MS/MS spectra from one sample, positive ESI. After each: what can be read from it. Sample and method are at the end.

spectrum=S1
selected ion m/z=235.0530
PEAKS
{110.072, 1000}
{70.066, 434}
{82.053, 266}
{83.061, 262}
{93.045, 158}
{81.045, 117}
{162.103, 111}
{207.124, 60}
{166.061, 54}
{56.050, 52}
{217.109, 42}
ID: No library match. Formula: undetermined. Fragments with one fitting formula: 93.045 C5H5N2+, 83.061 C4H7N2+, 81.045 C4H5N2+, 70.066 C4H8N+, 56.050 C3H6N+. Often a marker: 70.066 (proline immonium); isomers are possible. Eluted at 128 s. Collision energy 57.

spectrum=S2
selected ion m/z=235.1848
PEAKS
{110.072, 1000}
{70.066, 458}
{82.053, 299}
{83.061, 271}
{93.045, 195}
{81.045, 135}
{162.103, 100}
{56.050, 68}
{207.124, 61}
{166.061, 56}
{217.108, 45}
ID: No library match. Formula: undetermined. The spectrum may be mixed. Eluted at 128 s. Collision energy 57.

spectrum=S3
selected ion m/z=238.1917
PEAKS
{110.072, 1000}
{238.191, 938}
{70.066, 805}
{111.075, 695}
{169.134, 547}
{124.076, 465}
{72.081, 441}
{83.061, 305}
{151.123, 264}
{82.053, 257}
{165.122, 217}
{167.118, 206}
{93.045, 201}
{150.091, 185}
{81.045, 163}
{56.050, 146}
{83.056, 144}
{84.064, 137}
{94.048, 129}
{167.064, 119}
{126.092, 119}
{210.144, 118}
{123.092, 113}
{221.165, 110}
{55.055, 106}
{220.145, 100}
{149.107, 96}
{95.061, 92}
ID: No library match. Formula: undetermined. Neutral losses: NH3 to 221.165. Fragments with one fitting formula: 169.134 C9H17N2O+, 151.123 C9H15N2+, 150.091 C9H12NO+, 126.092 C7H12NO+, 124.076 C7H10NO+, 123.092 C7H11N2+, 110.072 C5H8N3+, 95.061 C5H7N2+, 93.045 C5H5N2+, 81.045 C4H5N2+, 72.081 C4H10N+, 70.066 C4H8N+, 56.050 C3H6N+. Often a marker: 110.072 (histidine immonium), 70.066 (proline immonium); isomers are possible. Eluted at 128 s. Collision energy 57.

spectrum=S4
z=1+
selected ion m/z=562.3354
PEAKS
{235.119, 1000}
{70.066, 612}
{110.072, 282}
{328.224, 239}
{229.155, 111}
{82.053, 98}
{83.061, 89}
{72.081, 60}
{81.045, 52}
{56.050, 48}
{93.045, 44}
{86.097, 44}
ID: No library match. Formula: undetermined. Fragments with one fitting formula: 110.072 C5H8N3+, 83.061 C4H7N2+, 81.045 C4H5N2+, 72.081 C4H10N+, 70.066 C4H8N+. Often a marker: 110.072 (histidine immonium), 70.066 (proline immonium); isomers are possible. Eluted at 128 s. Collision energy 57.

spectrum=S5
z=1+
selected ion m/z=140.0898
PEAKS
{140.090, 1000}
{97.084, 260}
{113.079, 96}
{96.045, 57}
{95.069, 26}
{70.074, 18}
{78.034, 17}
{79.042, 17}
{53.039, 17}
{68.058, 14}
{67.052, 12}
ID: Tentative composition C7H11N2O+. The selected precursor is its M+1 isotope peak. Eluted at 129 s. Collision energy 57.

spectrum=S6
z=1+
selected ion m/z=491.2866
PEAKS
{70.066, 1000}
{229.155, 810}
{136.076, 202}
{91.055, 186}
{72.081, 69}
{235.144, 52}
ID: Tentative composition C25H39N4O6+. Eluted at 129 s. Collision energy 57.
Peak assignments: 70.066: C4H8N+ | 72.081: C4H10N+ | 91.055: C7H7+ | 136.076: C8H10NO+ | 229.155: C11H21N2O3+ | 235.144: C13H19N2O2+

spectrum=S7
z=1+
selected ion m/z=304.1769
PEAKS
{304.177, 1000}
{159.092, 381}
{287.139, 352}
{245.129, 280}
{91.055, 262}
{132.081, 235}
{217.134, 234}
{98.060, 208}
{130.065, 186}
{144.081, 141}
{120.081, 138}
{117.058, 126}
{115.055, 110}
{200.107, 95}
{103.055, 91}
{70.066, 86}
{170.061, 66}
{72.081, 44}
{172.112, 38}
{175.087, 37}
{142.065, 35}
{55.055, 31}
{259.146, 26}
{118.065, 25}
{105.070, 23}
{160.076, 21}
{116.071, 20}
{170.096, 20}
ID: Tentatively N=C(N)NCCCC1NC(=O)C(Cc2ccccc2)NC1=O or a related isomer (C15H21N5O2, [M+H]+). This scan alone may not settle the call. Eluted at 129 s. Collision energy 57.
Peak assignments: 55.055: C4H7+ | 70.066: C4H8N+ | 72.081: C4H10N+ | 91.055: C7H7+ | 98.060: C5H8NO+ | 103.055: C8H7+ | 105.070: C8H9+ | 115.055: C9H7+ | 116.071: C5H10NO2+ | 117.058: C8H7N+• | 118.065: C8H8N+ | 120.081: C8H10N+ | 130.065: C9H8N+ | 132.081: C9H10N+ | 142.065: C10H8N+ | 144.081: C10H10N+ | 159.092: C10H11N2+ | 160.076: C10H10NO+ | 170.061: C11H8NO+ | 170.096: C12H12N+ | 172.112: C12H14N+ | 175.087: C10H11N2O+ | 200.107: C13H14NO+ | 217.134: C13H17N2O+ | 245.129: C14H17N2O2+ | 304.177: precursor
Chance of each structure for C15H21N5O2 [M+H]+: 0.65 N=C(N)NCCCC1NC(=O)C(Cc2ccccc2)NC1=O | 0.35 something else

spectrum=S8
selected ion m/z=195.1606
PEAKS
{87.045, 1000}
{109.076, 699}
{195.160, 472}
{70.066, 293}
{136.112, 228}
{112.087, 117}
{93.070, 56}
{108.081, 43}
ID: Tentative composition C10H19N4+. The spectrum may be mixed. Eluted at 130 s. Collision energy 57.
Peak assignments: 70.066: C4H8N+ | 93.070: C7H9+ | 108.081: C7H10N+ | 109.076: C6H9N2+ | 112.087: C5H10N3+ | 136.112: C9H14N+ | 195.160: precursor

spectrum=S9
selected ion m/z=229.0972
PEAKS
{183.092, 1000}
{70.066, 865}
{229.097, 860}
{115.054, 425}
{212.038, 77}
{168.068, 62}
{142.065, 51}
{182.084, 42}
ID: Ion C13H13N2O2+, likely [M+H]+ of C13H12N2O2; structure open. Eluted at 130 s. Collision energy 57.
Peak assignments: 70.066: C4H8N+ | 115.054: C9H7+ | 142.065: C10H8N+ | 183.092: C12H11N2+ | 229.097: precursor
Chance of each structure for C13H12N2O2 [M+H]+: 0.31 CC1=NC(C(=O)O)Cc2c1[nH]c1ccccc21 | 0.69 something else

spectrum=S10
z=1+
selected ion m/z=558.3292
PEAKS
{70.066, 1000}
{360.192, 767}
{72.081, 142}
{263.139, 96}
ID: [M+H]+ of C29H43N5O6; probably CC(C)C(N)C(=O)NC(C(=O)N1CCCC1C(=O)N1CCCC1C(=O)NC(Cc1ccccc1)C(=O)O)C(C)C or a near isomer. Eluted at 131 s. Collision energy 57.
Peak assignments: 70.066: C4H8N+ | 72.081: C4H10N+ | 263.139: C14H19N2O3+ | 360.192: C19H26N3O4+
Chance of each structure for C29H43N5O6 [M+H]+: 0.77 CC(C)C(N)C(=O)NC(C(=O)N1CCCC1C(=O)N1CCCC1C(=O)NC(Cc1ccccc1)C(=O)O)C(C)C | 0.23 something else

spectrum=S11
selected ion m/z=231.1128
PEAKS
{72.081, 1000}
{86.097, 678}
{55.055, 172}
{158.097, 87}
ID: Likely Tetrahydroharman-3-carboxylic acid, CC1NC(C(=O)O)Cc2c1[nH]c1ccccc21 (C13H14N2O2, [M+H]+). The spectrum may be mixed. Eluted at 131 s. Collision energy 57.
Peak assignments: 55.055: C4H7+ | 72.081: C4H10N+ | 158.097: C11H12N+
Chance of each structure for C13H14N2O2 [M+H]+: 0.81 Tetrahydroharman-3-carboxylic acid, CC1NC(C(=O)O)Cc2c1[nH]c1ccccc21 | 0.19 something else

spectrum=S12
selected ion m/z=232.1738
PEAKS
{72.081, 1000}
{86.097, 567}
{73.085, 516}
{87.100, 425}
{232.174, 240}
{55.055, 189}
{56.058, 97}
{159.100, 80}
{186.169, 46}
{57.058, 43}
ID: Tentatively H-Ile-Val-OH, CCC(C)C(N)C(=O)NC(C(=O)O)C(C)C or a related isomer (C11H22N2O3, [M+H]+). Likely class: Carboxylic acids and derivatives. The selected precursor is its M+1 isotope peak. Eluted at 131 s. Collision energy 57.

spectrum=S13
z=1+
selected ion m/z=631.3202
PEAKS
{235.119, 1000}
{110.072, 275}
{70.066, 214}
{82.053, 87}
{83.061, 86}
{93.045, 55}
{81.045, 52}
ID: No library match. Formula: undetermined. Fragments with one fitting formula: 110.072 C5H8N3+, 93.045 C5H5N2+, 83.061 C4H7N2+, 81.045 C4H5N2+, 70.066 C4H8N+. Often a marker: 110.072 (histidine immonium), 70.066 (proline immonium); isomers are possible. Eluted at 132 s. Collision energy 57.

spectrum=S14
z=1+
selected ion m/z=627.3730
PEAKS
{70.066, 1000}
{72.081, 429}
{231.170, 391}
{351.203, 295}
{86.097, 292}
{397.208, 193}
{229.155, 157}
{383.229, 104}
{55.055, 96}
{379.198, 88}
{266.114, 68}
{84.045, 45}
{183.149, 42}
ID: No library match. Candidate ion formulas, none certain: C27H56N4O10P+ (95% of fragment height). Assuming C27H56N4O10P+: fragment formulas: 266.114 C12H16N3O4+, 231.170 C11H23N2O3+, 229.155 C11H21N2O3+, 183.149 C10H19N2O+, 86.097 C5H12N+, 84.045 C4H6NO+, 72.081 C4H10N+, 70.066 C4H8N+, 55.055 C4H7+. Eluted at 132 s. Collision energy 57.

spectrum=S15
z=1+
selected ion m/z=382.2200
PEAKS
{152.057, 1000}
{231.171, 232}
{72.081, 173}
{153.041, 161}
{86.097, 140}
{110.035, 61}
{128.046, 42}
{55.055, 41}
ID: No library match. Formula: undetermined. Fragments with one fitting formula: 110.035 C4H4N3O+, 86.097 C5H12N+, 72.081 C4H10N+. Eluted at 132 s. Collision energy 57.

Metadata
Acquired on: Thermo Q Exactive HF hybrid Orbitrap
Run type: medium control
Treatment: Aripiprazole
Medium: Brain Heart Infusion
Material: bacterial growth medium
Dose: 20 µM
Run details: sample source: bacterial growth media
Project: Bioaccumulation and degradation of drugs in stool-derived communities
